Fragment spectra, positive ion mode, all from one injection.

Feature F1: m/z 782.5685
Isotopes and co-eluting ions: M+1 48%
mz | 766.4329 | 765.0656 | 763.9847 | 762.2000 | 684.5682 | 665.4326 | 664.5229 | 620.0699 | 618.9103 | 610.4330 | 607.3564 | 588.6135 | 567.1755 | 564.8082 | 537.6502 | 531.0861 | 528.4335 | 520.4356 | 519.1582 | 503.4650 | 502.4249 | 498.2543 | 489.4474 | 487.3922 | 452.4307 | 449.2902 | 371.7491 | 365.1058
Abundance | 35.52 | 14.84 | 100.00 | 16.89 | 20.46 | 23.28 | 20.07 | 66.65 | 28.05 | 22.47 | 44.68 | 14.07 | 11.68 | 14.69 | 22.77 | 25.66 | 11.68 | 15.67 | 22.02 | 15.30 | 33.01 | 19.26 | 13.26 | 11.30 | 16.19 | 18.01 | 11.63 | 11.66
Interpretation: Main product ions: 684.5682 C40H79NO5P+, 520.4356 C32H58NO4+, 503.4650 C30H63O5+, 502.4249 C32H56NO3+. Tentative composition C44H81NO8P+. Some main peaks are unassigned, so the spectrum may be mixed. tR 5622 s. CE 35.

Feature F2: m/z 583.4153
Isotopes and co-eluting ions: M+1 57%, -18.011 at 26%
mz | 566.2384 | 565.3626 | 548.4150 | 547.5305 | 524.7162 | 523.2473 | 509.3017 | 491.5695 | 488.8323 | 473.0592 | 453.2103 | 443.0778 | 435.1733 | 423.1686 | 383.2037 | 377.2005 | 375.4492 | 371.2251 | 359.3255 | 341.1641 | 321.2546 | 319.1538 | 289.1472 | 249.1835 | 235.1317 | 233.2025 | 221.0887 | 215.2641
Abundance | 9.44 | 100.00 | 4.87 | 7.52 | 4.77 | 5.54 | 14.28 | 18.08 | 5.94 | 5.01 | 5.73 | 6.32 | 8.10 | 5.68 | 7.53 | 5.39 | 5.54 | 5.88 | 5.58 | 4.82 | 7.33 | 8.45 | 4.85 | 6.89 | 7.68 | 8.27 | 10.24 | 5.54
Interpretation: Tentative composition C40H55O3+. This ion alone may not settle the call. Some main peaks are unassigned, so the spectrum may be mixed. tR 5634 s. CE 35.

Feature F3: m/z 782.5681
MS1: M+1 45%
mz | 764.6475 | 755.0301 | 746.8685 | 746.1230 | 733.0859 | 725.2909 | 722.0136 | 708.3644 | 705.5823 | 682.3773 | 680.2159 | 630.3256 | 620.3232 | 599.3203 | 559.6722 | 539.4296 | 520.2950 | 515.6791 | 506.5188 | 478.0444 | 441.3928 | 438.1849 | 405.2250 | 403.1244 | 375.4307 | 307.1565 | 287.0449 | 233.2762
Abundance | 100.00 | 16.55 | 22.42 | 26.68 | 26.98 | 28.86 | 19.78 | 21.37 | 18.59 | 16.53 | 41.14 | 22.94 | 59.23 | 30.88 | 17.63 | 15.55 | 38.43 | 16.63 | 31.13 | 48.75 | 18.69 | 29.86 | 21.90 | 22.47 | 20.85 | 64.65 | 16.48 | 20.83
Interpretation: Tentative composition C44H81NO8P+. Some main peaks are unassigned, so the spectrum may be mixed. tR 5653 s. CE 35.

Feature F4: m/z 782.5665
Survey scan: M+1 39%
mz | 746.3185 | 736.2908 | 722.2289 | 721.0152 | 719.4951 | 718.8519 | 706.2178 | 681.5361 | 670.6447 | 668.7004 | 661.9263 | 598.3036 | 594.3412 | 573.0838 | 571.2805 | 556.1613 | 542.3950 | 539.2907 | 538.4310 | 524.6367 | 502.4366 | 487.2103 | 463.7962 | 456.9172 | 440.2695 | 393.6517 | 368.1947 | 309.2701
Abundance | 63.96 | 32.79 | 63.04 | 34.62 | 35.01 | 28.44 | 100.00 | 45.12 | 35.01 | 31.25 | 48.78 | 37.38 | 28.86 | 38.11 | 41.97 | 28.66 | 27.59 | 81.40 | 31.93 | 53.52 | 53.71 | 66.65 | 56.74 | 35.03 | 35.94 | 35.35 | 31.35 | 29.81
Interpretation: Tentative composition C44H81NO8P+. This scan alone may not settle the call. Some main peaks are unassigned, so the spectrum may be mixed. tR 5688 s. CE 35.

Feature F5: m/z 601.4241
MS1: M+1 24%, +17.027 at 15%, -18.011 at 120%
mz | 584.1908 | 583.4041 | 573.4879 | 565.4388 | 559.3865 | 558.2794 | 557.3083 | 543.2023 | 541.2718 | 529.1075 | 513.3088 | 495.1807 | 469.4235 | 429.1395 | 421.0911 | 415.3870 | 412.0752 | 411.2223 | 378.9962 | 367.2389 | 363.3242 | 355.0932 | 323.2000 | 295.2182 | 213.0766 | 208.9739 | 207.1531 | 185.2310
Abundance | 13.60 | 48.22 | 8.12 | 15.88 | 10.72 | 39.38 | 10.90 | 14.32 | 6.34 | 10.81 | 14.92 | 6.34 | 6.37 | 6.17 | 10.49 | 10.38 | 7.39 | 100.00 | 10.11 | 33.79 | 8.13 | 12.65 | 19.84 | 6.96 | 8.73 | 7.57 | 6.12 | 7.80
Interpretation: Tentative composition C40H57O4+. This scan alone may not settle the call. Some main peaks are unassigned, so the spectrum may be mixed. tR 5636 s. CE 35.

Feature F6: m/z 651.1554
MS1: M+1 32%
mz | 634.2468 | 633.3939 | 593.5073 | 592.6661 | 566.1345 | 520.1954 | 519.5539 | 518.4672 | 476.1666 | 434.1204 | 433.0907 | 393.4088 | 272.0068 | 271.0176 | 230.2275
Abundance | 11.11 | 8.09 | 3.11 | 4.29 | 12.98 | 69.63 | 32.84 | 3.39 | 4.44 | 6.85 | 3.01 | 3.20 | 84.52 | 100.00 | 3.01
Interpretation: Tentative composition C27H32NaO17+. This scan alone may not settle the call. tR 5620 s. CE 35.

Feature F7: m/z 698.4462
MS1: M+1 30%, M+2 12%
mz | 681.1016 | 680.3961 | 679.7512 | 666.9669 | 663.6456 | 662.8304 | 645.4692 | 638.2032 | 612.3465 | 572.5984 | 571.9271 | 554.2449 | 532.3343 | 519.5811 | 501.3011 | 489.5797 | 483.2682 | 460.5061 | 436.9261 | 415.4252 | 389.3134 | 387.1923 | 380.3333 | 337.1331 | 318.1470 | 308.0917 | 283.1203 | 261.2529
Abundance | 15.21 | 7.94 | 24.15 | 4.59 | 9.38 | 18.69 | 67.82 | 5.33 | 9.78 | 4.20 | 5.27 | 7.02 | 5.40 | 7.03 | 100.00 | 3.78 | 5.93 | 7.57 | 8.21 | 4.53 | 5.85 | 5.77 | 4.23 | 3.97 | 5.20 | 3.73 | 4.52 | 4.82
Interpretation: Tentative composition C37H64NO11+. This scan alone may not settle the call. Some main peaks are unassigned, so the spectrum may be mixed. tR 5600 s. CE 35.

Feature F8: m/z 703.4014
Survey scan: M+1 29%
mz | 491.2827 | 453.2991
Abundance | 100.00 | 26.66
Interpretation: Tentative formulas, best first: C37H60NaO11+ 0.19. tR 5673 s. CE 35.

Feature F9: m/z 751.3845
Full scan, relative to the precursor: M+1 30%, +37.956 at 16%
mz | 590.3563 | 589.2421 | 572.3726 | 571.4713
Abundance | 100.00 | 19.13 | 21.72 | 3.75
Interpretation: Tentative formulas, best first: C46H55O9+ 0.43. tR 5600 s. CE 35.

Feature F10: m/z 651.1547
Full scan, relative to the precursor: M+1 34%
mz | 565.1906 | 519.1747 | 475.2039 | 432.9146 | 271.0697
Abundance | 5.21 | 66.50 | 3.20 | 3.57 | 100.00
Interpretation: Tentative composition C27H32NaO17+. This scan alone may not settle the call. Some main peaks are unassigned, so the spectrum may be mixed. tR 5642 s. CE 35.

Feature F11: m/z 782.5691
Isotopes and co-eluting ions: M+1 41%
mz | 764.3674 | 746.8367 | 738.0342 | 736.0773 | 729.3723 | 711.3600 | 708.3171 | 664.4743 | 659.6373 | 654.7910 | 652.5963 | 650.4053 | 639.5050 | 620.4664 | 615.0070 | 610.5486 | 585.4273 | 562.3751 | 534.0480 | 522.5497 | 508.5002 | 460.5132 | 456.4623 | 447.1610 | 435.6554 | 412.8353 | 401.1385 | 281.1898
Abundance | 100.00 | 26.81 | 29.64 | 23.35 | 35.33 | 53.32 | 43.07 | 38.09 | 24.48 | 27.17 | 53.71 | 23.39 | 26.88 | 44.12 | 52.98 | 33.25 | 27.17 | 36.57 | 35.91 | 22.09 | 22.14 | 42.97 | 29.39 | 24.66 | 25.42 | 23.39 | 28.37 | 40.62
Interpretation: Peaks explained: 620.4664 C33H67NO7P+, 585.4273 C33H62O6P+, 281.1898 C20H25O+. Tentative composition C44H81NO8P+. Some main peaks are unassigned, so the spectrum may be mixed. tR 5588 s. CE 35.

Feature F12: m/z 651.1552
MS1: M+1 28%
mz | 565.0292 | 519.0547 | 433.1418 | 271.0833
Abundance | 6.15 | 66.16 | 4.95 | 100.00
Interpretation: The ion is C29H31O17+. This scan alone may not settle the call. tR 5610 s. CE 35.

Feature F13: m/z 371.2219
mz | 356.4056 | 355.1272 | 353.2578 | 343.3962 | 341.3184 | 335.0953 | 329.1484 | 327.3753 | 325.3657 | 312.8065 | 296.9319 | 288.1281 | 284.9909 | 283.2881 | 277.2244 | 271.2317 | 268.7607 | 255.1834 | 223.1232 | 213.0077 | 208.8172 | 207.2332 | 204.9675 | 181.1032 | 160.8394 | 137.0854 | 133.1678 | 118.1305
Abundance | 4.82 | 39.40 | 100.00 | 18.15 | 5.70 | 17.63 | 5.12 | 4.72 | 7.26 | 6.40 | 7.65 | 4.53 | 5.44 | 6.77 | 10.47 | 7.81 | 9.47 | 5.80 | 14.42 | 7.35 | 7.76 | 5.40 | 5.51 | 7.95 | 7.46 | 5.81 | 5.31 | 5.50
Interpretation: Tentative composition C23H31O4+. This scan alone may not settle the call. Some main peaks are unassigned, so the spectrum may be mixed. tR 5588 s. CE 35.

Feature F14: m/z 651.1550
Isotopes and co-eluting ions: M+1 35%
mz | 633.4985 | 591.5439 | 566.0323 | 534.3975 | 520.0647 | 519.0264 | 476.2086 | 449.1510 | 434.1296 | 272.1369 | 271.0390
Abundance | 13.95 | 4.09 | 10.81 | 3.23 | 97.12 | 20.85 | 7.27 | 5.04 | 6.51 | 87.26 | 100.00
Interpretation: Tentative composition C27H32NaO17+. This scan alone may not settle the call. tR 5622 s. CE 35.

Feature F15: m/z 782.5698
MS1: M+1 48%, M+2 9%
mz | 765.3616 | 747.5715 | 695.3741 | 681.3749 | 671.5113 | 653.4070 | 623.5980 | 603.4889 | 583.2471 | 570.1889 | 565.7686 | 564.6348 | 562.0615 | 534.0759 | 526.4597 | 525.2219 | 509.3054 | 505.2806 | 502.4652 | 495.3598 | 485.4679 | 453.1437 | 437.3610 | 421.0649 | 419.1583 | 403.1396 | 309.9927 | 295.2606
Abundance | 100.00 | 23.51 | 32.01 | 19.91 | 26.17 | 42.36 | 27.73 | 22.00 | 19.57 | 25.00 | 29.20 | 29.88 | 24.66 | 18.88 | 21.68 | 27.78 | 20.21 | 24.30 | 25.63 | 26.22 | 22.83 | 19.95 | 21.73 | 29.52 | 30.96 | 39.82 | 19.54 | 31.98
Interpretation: Tentative composition C44H81NO8P+. tR 5638 s. CE 35.

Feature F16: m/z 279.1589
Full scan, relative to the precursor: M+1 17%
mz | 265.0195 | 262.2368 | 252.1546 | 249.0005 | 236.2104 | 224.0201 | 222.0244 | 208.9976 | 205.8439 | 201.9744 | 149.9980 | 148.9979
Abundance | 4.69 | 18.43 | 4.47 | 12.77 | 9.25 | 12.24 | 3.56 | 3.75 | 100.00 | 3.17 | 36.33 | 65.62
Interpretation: Tentative composition C16H23O4+. Some main peaks are unassigned, so the spectrum may be mixed. tR 5665 s. CE 35.

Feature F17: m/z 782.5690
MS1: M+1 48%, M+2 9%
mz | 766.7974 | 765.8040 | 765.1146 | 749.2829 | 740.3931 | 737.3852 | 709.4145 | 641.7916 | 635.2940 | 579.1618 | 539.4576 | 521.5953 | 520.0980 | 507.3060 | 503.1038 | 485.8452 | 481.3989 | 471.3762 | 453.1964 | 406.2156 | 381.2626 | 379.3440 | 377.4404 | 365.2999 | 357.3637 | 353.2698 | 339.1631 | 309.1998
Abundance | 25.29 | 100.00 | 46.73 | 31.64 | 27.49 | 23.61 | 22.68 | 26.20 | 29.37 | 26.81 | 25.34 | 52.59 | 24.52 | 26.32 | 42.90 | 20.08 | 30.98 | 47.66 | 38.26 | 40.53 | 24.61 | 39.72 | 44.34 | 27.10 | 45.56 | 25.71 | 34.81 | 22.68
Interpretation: Main product ions: 539.4576 C33H64O3P+, 507.3060 C25H48O8P+, 381.2626 C22H37O5+, 353.2698 C21H37O4+. Tentative composition C44H81NO8P+. Some main peaks are unassigned, so the spectrum may be mixed. tR 5600 s. CE 35.

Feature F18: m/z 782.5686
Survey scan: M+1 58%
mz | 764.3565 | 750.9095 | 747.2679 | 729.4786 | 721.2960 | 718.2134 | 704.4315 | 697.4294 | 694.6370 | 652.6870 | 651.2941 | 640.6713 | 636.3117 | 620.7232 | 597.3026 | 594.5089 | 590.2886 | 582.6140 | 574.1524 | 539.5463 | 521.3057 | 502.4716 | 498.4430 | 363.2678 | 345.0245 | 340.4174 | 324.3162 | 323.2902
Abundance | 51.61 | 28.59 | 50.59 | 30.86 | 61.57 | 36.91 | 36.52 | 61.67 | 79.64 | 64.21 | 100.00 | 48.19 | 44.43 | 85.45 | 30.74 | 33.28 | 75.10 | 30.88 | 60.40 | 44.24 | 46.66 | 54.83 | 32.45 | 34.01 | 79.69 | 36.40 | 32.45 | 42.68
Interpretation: Tentative composition C44H81NO8P+. This scan alone may not settle the call. Some main peaks are unassigned, so the spectrum may be mixed. tR 5619 s. CE 35.

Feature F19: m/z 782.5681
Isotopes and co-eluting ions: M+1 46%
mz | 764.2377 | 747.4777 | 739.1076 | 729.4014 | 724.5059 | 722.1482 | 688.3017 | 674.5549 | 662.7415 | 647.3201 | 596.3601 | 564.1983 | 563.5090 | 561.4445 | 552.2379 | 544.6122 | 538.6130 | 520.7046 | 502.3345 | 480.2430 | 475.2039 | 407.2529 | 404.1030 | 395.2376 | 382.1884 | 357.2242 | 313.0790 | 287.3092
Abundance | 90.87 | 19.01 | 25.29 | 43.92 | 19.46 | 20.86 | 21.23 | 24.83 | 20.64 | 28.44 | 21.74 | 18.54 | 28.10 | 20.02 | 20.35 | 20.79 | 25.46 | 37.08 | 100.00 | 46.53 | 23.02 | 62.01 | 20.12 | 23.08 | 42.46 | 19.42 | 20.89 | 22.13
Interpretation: Assigned ions: 561.4445 C35H62O3P+, 395.2376 C29H31O+. Tentative composition C44H81NO8P+. Some main peaks are unassigned, so the spectrum may be mixed. tR 5586 s. CE 35.

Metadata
Listed for the study as a whole: Petroselinum crispum, blank sample
Instrument: LTQ-FT (Thermo Fisher Scientific)
Run details: organism: Petroselinum crispum; treatment: greenhouse grown, 15N labeled; tissue: shoot
Data set: LC-MS analysis of parsley
